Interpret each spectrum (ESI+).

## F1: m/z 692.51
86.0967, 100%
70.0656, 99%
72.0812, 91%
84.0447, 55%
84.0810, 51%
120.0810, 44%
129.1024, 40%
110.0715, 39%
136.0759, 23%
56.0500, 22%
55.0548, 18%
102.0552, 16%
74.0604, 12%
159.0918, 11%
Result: Low-mass fragments fit 159.0918 C10H11N2+, 136.0759 C8H10NO+, 129.1024 C6H13N2O+, 120.0810 C8H10N+, 110.0715 C5H8N3+, 102.0552 C4H8NO2+, 86.0967 C5H12N+, 84.0810 C5H10N+, 84.0447 C4H6NO+, 74.0604 C3H8NO+, 72.0812 C4H10N+, 70.0656 C4H8N+, 56.0500 C3H6N+, 55.0548 C4H7+. Often a marker: 136.0759 (tyrosine immonium), 120.0810 (phenylalanine immonium), 110.0715 (histidine immonium); isomers are possible. Retention 4.7 min.

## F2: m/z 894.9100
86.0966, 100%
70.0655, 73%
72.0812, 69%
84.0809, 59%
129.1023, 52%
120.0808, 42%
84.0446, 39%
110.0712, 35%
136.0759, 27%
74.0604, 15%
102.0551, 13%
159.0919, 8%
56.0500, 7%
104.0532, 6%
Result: Low-mass fragments fit 159.0919 C10H11N2+, 136.0759 C8H10NO+, 129.1023 C6H13N2O+, 120.0808 C8H10N+, 110.0712 C5H8N3+, 102.0551 C4H8NO2+, 86.0966 C5H12N+, 84.0809 C5H10N+, 84.0446 C4H6NO+, 74.0604 C3H8NO+, 72.0812 C4H10N+, 70.0655 C4H8N+, 56.0500 C3H6N+. Often a marker: 136.0759 (tyrosine immonium), 120.0808 (phenylalanine immonium), 110.0712 (histidine immonium); isomers are possible. Retention 5.5 min.

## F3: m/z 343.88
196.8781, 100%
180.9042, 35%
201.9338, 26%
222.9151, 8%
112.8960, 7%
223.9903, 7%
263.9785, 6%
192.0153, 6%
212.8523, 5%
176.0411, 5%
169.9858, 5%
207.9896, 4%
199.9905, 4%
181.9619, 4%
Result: Reads as inorganic or metal-containing ion. (p = 0.80). Retention 0.2 min.

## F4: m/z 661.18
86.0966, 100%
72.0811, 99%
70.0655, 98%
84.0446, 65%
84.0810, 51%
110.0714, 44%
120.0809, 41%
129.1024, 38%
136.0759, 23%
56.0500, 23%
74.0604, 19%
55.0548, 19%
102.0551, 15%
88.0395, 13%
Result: Low-mass fragments fit 136.0759 C8H10NO+, 129.1024 C6H13N2O+, 120.0809 C8H10N+, 110.0714 C5H8N3+, 102.0551 C4H8NO2+, 88.0395 C3H6NO2+, 86.0966 C5H12N+, 84.0810 C5H10N+, 84.0446 C4H6NO+, 74.0604 C3H8NO+, 72.0811 C4H10N+, 70.0655 C4H8N+, 56.0500 C3H6N+, 55.0548 C4H7+. Often a marker: 136.0759 (tyrosine immonium), 120.0809 (phenylalanine immonium), 110.0714 (histidine immonium); isomers are possible. Retention 4.5 min.

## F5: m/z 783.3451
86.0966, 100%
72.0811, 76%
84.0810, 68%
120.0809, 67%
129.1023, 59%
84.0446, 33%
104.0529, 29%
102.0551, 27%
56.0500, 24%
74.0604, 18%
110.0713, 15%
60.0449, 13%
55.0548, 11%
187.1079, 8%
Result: Low-mass fragments fit 129.1023 C6H13N2O+, 120.0809 C8H10N+, 110.0713 C5H8N3+, 102.0551 C4H8NO2+, 86.0966 C5H12N+, 84.0810 C5H10N+, 84.0446 C4H6NO+, 74.0604 C3H8NO+, 72.0811 C4H10N+, 60.0449 C2H6NO+, 56.0500 C3H6N+, 55.0548 C4H7+. Often a marker: 120.0809 (phenylalanine immonium), 110.0713 (histidine immonium), 86.0966 (leucine or isoleucine immonium); isomers are possible. Retention 4.2 min.

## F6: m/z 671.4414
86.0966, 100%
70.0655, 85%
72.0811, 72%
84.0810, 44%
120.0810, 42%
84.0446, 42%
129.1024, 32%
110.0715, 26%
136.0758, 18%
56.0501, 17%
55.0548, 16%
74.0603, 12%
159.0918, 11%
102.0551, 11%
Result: Low-mass fragments fit 159.0918 C10H11N2+, 136.0758 C8H10NO+, 129.1024 C6H13N2O+, 120.0810 C8H10N+, 110.0715 C5H8N3+, 102.0551 C4H8NO2+, 86.0966 C5H12N+, 84.0810 C5H10N+, 84.0446 C4H6NO+, 74.0603 C3H8NO+, 72.0811 C4H10N+, 70.0655 C4H8N+, 56.0501 C3H6N+, 55.0548 C4H7+. Often a marker: 136.0758 (tyrosine immonium), 120.0810 (phenylalanine immonium), 110.0715 (histidine immonium); isomers are possible. Retention 4.7 min.

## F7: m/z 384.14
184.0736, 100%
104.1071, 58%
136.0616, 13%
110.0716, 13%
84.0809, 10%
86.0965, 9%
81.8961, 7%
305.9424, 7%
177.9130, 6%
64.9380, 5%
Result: Low-mass fragments fit 110.0716 C5H8N3+, 104.1071 C5H14NO+, 86.0965 C5H12N+, 84.0809 C5H10N+. Often a marker: 104.1071 (choline); isomers are possible. Retention 0.4 min.

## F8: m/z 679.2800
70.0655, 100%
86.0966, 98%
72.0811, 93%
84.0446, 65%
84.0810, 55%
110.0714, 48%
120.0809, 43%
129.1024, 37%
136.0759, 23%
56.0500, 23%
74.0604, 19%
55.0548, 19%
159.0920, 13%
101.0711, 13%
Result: Low-mass fragments fit 159.0920 C10H11N2+, 136.0759 C8H10NO+, 129.1024 C6H13N2O+, 120.0809 C8H10N+, 110.0714 C5H8N3+, 101.0711 C4H9N2O+, 86.0966 C5H12N+, 84.0810 C5H10N+, 84.0446 C4H6NO+, 74.0604 C3H8NO+, 72.0811 C4H10N+, 70.0655 C4H8N+, 56.0500 C3H6N+, 55.0548 C4H7+. Often a marker: 136.0759 (tyrosine immonium), 120.0809 (phenylalanine immonium), 110.0714 (histidine immonium); isomers are possible. Retention 4.5 min.

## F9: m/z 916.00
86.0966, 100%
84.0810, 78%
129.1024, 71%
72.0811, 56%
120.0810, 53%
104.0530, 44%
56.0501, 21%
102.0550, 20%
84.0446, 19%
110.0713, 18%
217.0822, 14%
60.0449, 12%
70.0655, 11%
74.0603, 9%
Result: Low-mass fragments fit 129.1024 C6H13N2O+, 120.0810 C8H10N+, 110.0713 C5H8N3+, 102.0550 C4H8NO2+, 86.0966 C5H12N+, 84.0810 C5H10N+, 84.0446 C4H6NO+, 74.0603 C3H8NO+, 72.0811 C4H10N+, 70.0655 C4H8N+, 60.0449 C2H6NO+, 56.0501 C3H6N+. Often a marker: 120.0810 (phenylalanine immonium), 110.0713 (histidine immonium), 86.0966 (leucine or isoleucine immonium); isomers are possible. Retention 4.3 min.

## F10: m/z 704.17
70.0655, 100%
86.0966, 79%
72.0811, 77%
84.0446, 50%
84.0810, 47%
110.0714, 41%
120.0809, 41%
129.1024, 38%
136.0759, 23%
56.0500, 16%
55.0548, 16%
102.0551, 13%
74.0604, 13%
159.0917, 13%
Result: Low-mass fragments fit 159.0917 C10H11N2+, 136.0759 C8H10NO+, 129.1024 C6H13N2O+, 120.0809 C8H10N+, 110.0714 C5H8N3+, 102.0551 C4H8NO2+, 86.0966 C5H12N+, 84.0810 C5H10N+, 84.0446 C4H6NO+, 74.0604 C3H8NO+, 72.0811 C4H10N+, 70.0655 C4H8N+, 56.0500 C3H6N+, 55.0548 C4H7+. Often a marker: 136.0759 (tyrosine immonium), 120.0809 (phenylalanine immonium), 110.0714 (histidine immonium); isomers are possible. Retention 4.6 min.

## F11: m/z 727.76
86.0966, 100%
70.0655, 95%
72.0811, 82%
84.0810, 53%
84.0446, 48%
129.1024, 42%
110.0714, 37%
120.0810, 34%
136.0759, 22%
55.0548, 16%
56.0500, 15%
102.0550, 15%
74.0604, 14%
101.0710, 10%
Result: Low-mass fragments fit 136.0759 C8H10NO+, 129.1024 C6H13N2O+, 120.0810 C8H10N+, 110.0714 C5H8N3+, 102.0550 C4H8NO2+, 101.0710 C4H9N2O+, 86.0966 C5H12N+, 84.0810 C5H10N+, 84.0446 C4H6NO+, 74.0604 C3H8NO+, 72.0811 C4H10N+, 70.0655 C4H8N+, 56.0500 C3H6N+, 55.0548 C4H7+. Often a marker: 136.0759 (tyrosine immonium), 120.0810 (phenylalanine immonium), 110.0714 (histidine immonium); isomers are possible. Retention 4.7 min.

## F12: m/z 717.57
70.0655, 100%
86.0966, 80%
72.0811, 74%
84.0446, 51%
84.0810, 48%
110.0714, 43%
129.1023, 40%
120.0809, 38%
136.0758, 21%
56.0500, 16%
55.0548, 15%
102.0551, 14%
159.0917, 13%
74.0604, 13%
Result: Low-mass fragments fit 159.0917 C10H11N2+, 136.0758 C8H10NO+, 129.1023 C6H13N2O+, 120.0809 C8H10N+, 110.0714 C5H8N3+, 102.0551 C4H8NO2+, 86.0966 C5H12N+, 84.0810 C5H10N+, 84.0446 C4H6NO+, 74.0604 C3H8NO+, 72.0811 C4H10N+, 70.0655 C4H8N+, 56.0500 C3H6N+, 55.0548 C4H7+. Often a marker: 136.0758 (tyrosine immonium), 120.0809 (phenylalanine immonium), 110.0714 (histidine immonium); isomers are possible. Retention 4.5 min.

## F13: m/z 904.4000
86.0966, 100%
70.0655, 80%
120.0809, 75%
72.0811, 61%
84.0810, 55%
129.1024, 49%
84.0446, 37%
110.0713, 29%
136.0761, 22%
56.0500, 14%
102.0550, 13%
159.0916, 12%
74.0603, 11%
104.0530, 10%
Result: Low-mass fragments fit 159.0916 C10H11N2+, 136.0761 C8H10NO+, 129.1024 C6H13N2O+, 120.0809 C8H10N+, 110.0713 C5H8N3+, 102.0550 C4H8NO2+, 86.0966 C5H12N+, 84.0810 C5H10N+, 84.0446 C4H6NO+, 74.0603 C3H8NO+, 72.0811 C4H10N+, 70.0655 C4H8N+, 56.0500 C3H6N+. Often a marker: 136.0761 (tyrosine immonium), 120.0809 (phenylalanine immonium), 110.0713 (histidine immonium); isomers are possible. Retention 5.4 min.

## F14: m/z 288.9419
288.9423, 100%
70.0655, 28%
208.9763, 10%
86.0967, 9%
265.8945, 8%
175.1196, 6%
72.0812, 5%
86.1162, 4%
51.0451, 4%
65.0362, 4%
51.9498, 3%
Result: Low-mass fragments fit 86.0967 C5H12N+, 72.0812 C4H10N+, 70.0655 C4H8N+. Often a marker: 86.0967 (leucine or isoleucine immonium), 70.0655 (proline immonium); isomers are possible. Retention 0.5 min.

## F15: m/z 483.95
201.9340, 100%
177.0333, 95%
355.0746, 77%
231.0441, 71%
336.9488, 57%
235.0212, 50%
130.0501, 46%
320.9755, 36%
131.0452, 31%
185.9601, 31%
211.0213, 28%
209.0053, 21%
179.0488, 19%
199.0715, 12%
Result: Low-mass fragments fit 130.0501 C5H8NO3+. Retention 0.3 min.

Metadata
Species: Mus musculus
MS platform: Q Exactive
Preparation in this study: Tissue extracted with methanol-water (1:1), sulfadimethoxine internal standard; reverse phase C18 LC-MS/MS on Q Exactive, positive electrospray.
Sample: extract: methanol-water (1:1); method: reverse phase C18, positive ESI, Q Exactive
Title: ABX 3D Mouse Plates 1-16
MassIVE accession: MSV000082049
